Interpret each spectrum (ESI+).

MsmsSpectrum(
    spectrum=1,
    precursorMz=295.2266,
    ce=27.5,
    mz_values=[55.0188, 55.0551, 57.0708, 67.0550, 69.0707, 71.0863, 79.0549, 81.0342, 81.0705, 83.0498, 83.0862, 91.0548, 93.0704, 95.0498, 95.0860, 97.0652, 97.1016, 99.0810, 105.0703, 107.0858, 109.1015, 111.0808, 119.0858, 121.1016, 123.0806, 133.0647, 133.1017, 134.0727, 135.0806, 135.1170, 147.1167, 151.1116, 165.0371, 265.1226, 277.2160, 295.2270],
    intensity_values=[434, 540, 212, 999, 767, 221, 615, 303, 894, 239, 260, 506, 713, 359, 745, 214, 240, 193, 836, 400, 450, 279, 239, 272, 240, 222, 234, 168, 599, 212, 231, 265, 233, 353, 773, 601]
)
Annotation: Ion C18H31O3+, likely [M+H]+ of C18H30O3; structure open. Confidence 0.84.
Peak formulas, by exact mass: 295.2270 precursor; 277.2160 C18H29O2+ loss of H2O; 151.1116 C10H15O+ loss of C8H16O2; 147.1167 C11H15+ loss of C7H16O3; 135.1170 C10H15+ loss of C8H16O3; 135.0806 C9H11O+ loss of C9H20O2; 134.0727 C9H10O+•; 133.1017 C10H13+ loss of C8H18O3; 133.0647 C9H9O+ loss of C9H22O2; 123.0806 C8H11O+ loss of C10H20O2; 121.1016 C9H13+ loss of C9H18O3; 119.0858 C9H11+ loss of C9H20O3; 111.0808 C7H11O+ loss of C11H20O2; 109.1015 C8H13+ loss of C10H18O3; 107.0858 C8H11+ loss of C10H20O3; 105.0703 C8H9+ loss of C10H22O3; 99.0810 C6H11O+ loss of C12H20O2; 97.1016 C7H13+ loss of C11H18O3; 97.0652 C6H9O+ loss of C12H22O2; 95.0860 C7H11+; 95.0498 C6H7O+; 93.0704 C7H9+; 91.0548 C7H7+; 83.0862 C6H11+; 83.0498 C5H7O+; 81.0705 C6H9+; 81.0342 C5H5O+; 79.0549 C6H7+; 71.0863 C5H11+; 69.0707 C5H9+; 67.0550 C5H7+; 57.0708 C4H9+; 55.0551 C4H7+; 55.0188 C3H3O+

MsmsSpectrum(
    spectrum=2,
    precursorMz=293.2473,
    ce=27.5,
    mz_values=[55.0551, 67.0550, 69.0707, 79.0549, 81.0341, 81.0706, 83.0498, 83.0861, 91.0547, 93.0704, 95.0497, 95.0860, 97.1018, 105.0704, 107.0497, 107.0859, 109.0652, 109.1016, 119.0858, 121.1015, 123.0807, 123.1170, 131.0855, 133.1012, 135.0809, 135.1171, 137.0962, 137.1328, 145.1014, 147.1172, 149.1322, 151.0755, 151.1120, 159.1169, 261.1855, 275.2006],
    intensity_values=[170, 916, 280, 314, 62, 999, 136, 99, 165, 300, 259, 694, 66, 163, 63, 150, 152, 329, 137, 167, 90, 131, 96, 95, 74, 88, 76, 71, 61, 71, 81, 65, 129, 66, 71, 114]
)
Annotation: A weak lead: FA 18:3 methyl ester, C19H32O2, [M+H]+. Confidence 0.58.
Peak formulas, by exact mass: 159.1169 C12H15+ loss of C7H18O2; 151.1120 C10H15O+ loss of C9H18O; 151.0755 C9H11O2+ loss of C10H22; 149.1322 C11H17+ loss of C8H16O2; 147.1172 C11H15+ loss of C8H18O2; 145.1014 C11H13+ loss of C8H20O2; 137.1328 C10H17+ loss of C9H16O2; 137.0962 C9H13O+ loss of C10H20O; 135.1171 C10H15+ loss of C9H18O2; 135.0809 C9H11O+ loss of C10H22O; 133.1012 C10H13+ loss of C9H20O2; 131.0855 C10H11+ loss of C9H22O2; 123.1170 C9H15+ loss of C10H18O2; 123.0807 C8H11O+ loss of C11H22O; 121.1015 C9H13+ loss of C10H20O2; 119.0858 C9H11+ loss of C10H22O2; 109.1016 C8H13+ loss of C11H20O2; 109.0652 C7H9O+ loss of C12H24O; 107.0859 C8H11+ loss of C11H22O2; 107.0497 C7H7O+ loss of C12H26O; 105.0704 C8H9+ loss of C11H24O2; 97.1018 C7H13+ loss of C12H20O2; 95.0860 C7H11+ loss of C12H22O2; 95.0497 C6H7O+ loss of C13H26O; 93.0704 C7H9+; 91.0547 C7H7+; 83.0861 C6H11+; 83.0498 C5H7O+; 81.0706 C6H9+; 81.0341 C5H5O+; 79.0549 C6H7+; 69.0707 C5H9+; 67.0550 C5H7+; 55.0551 C4H7+

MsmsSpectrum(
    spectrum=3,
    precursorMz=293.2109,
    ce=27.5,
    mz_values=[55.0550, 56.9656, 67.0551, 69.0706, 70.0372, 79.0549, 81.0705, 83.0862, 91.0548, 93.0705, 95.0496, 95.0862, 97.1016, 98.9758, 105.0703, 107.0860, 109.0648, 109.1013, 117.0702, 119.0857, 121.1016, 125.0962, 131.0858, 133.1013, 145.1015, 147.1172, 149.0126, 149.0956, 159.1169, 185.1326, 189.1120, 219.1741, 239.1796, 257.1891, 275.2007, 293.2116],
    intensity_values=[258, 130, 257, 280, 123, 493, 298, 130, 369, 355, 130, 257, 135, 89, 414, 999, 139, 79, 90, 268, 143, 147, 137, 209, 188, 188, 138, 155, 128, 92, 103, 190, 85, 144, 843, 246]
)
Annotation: A weak lead: FA 18:4;O, C18H28O3, [M+H]+. Confidence 0.70.
Peak formulas, by exact mass: 293.2116 precursor; 275.2007 C18H27O2+ loss of H2O; 239.1796 C18H23+ loss of 3 H2O; 219.1741 C15H23O+ loss of C3H6O2; 159.1169 C12H15+ loss of C6H14O3; 149.0956 C10H13O+ loss of C8H16O2; 147.1172 C11H15+ loss of C7H14O3; 145.1015 C11H13+ loss of C7H16O3; 133.1013 C10H13+ loss of C8H16O3; 131.0858 C10H11+ loss of C8H18O3; 125.0962 C8H13O+ loss of C10H16O2; 121.1016 C9H13+ loss of C9H16O3; 119.0857 C9H11+ loss of C9H18O3; 117.0702 C9H9+ loss of C9H20O3; 109.1013 C8H13+ loss of C10H16O3; 109.0648 C7H9O+ loss of C11H20O2; 107.0860 C8H11+ loss of C10H18O3; 105.0703 C8H9+ loss of C10H20O3; 97.1016 C7H13+ loss of C11H16O3; 95.0862 C7H11+ loss of C11H18O3; 95.0496 C6H7O+ loss of C12H22O2; 93.0705 C7H9+; 91.0548 C7H7+; 83.0862 C6H11+; 81.0705 C6H9+; 79.0549 C6H7+; 69.0706 C5H9+; 67.0551 C5H7+; 55.0550 C4H7+

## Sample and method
Study organism: Artocarpus heterophyllus
Instrument: Q Exactive
Dataset: Reference metabolome of Artocarpus heterophyllus, several tissues, redundant spectra removed
